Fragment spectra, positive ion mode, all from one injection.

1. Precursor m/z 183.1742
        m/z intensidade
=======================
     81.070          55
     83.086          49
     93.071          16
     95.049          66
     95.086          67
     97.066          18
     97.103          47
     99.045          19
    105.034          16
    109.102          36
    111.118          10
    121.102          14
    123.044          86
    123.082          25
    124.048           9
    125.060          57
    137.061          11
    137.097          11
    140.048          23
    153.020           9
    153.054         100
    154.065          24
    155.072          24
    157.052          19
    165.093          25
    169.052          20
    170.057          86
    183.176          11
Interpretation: Likely formula C12H22O ([M+H]+, ion C12H23O+). Much of the strong signal is not assigned to this ion. Observed at 0.3 min.

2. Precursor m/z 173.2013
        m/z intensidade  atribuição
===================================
     87.045           3
     90.904           2
    100.113         100   C6H14N+
    101.116           8
    105.935           4
    113.964           3
    123.946           4
    125.962           2
    126.955           2
    128.143          61   C8H18N+
    128.951           8
    129.147           6
    131.930           3
    131.974           2
    144.966           3
    146.961          11
    148.977           4
    149.940          10
    149.961           4
    149.979           3
    150.014           2
    151.938           5
    167.971           4
    173.201           8 precursor
Interpretation: Likely formula C10H24N2 ([M+H]+, ion C10H25N2+). Likely class: Organonitrogen compounds. A better scan would help confirm this. Observed at 0.6 min.

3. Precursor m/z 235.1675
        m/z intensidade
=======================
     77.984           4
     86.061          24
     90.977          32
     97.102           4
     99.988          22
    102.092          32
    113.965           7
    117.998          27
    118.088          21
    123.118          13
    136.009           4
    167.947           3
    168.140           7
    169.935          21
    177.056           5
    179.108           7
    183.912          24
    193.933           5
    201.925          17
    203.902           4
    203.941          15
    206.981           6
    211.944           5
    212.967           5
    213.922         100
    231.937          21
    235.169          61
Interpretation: By mass alone: 123.118 C9H15+, 102.092 C5H12NO+. Observed at 1.9 min.

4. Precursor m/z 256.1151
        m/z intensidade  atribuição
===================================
     81.071           7
     84.961           4
     89.061           2
    102.092          23  C5H12NO+
    123.117          12    C9H15+
    130.123          12  C7H16NO+
    140.068         100 C5H11NNaO2+
    151.114           2
    204.935           3
    209.115          31
    222.944           2
    232.931           9
    234.953           3
    250.942           8
    252.925           2
    256.115          38 precursor
Interpretation: Best ion formula, uncertain: C10H19NNaO5+. Another ion of the same compound would help confirm this. Observed at 2.1 min.

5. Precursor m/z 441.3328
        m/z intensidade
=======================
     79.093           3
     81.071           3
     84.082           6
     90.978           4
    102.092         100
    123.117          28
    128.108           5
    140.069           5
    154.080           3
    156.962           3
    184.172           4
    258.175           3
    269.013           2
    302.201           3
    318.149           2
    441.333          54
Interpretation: By mass alone: 123.117 C9H15+, 102.092 C5H12NO+. Observed at 2.3 min.

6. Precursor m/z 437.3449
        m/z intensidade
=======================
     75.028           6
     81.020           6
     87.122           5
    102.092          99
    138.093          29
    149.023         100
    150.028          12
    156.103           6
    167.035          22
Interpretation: Best ion formula, uncertain: C26H46NO4+. Likely class: Benzene and substituted derivatives. What was isolated is the M+1 isotope of that ion. Observed at 2.4 min.

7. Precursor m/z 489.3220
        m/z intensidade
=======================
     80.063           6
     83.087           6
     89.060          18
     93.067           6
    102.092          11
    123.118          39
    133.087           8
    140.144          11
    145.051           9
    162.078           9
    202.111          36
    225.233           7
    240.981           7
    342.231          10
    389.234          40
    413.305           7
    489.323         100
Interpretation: By mass alone: 162.078 C7H8N5+, 140.144 C9H18N+, 133.087 C6H13O3+, 89.060 C4H9O2+. Possible markers: 133.087 (polyethylene glycol unit), 89.060 (polyethylene glycol unit). Observed at 2.9 min.

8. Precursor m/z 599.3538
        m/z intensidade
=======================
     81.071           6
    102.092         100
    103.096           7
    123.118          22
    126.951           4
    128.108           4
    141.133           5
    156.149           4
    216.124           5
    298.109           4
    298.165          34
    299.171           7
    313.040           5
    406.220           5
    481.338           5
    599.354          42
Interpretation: Candidate ion formulas, none certain: C30H51N2O10+, score 0.30. By mass alone: 102.092 C5H12NO+, 81.071 C6H9+. Observed at 3.0 min.

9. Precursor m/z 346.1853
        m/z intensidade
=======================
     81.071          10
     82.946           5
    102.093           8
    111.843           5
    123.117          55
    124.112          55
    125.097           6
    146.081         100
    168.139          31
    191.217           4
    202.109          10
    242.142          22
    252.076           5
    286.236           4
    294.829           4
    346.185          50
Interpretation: Candidate ion formulas, none certain: C16H28NO7+, score 0.65. Assuming C16H28NO7+: fragment formulas: 168.139 C10H18NO+, 125.097 C8H13O+, 123.117 C9H15+, 81.071 C6H9+. Observed at 3.9 min.

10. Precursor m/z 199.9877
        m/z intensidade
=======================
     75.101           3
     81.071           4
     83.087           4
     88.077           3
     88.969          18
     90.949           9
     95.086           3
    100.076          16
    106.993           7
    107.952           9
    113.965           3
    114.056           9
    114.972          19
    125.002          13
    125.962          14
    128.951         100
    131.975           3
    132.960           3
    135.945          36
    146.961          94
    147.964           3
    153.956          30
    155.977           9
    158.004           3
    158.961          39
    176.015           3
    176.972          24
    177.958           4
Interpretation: Likely inorganic or metal-containing ion. Observed at 4.0 min.

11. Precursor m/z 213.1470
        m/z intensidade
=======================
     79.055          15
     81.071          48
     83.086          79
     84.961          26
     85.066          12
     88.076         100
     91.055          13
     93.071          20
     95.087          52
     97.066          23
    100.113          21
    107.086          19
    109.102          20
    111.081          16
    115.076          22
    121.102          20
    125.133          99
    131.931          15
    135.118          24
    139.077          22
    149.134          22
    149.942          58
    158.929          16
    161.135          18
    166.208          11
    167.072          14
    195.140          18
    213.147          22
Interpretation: By mass alone: 125.133 C9H17+. Observed at 4.0 min.

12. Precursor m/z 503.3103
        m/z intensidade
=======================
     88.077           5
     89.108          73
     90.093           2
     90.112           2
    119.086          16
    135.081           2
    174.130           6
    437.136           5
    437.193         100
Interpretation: By mass alone: 119.086 C9H11+, 89.108 C4H13N2+. Observed at 4.9 min.

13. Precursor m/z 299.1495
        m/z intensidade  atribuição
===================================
     81.071          17
     83.051          21
     83.087           8    C6H11+
     85.030          17
     87.045           5
     95.087          14    C7H11+
     97.102           4    C7H13+
    103.040           6   C4H7O3+
    107.086          41    C8H11+
    109.102           5    C8H13+
    111.046          23
    119.086           5    C9H11+
    123.118           7
    129.055          41   C6H9O3+
    133.066           7    C9H9O+
    135.081         100   C9H11O+
    136.086           8
    140.145           5
    147.067          17
    149.134           4
    165.078          15
    194.089           5
    241.163           4
    243.179           5
    253.132           4
    282.248           5
    282.284           4
    283.176           6
Interpretation: Best ion formula, uncertain: C15H23O6+. Another ion of the same compound would help confirm this. Observed at 4.9 min.

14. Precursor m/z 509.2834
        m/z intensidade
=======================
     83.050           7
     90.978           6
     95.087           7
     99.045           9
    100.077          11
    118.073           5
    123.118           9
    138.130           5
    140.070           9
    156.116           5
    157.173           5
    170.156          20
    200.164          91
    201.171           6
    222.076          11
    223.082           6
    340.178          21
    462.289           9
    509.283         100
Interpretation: By mass alone: 123.118 C9H15+, 99.045 C5H7O2+, 83.050 C5H7O+. Observed at 5.0 min.

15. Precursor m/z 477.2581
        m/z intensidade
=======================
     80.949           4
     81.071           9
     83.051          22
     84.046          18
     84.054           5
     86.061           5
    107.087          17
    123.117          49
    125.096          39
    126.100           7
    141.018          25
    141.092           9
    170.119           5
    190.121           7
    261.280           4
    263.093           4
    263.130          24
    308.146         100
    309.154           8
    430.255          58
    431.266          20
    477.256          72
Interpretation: By mass alone: 141.092 C8H13O2+, 125.096 C8H13O+, 123.117 C9H15+. Observed at 5.2 min.

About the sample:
Listed for the study as a whole: Homo sapiens, environmental samples
Instrument: Orbitrap (Q-Exactive)
Study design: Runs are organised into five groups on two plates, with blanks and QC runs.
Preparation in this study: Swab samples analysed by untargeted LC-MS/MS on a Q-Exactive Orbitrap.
Material: swab
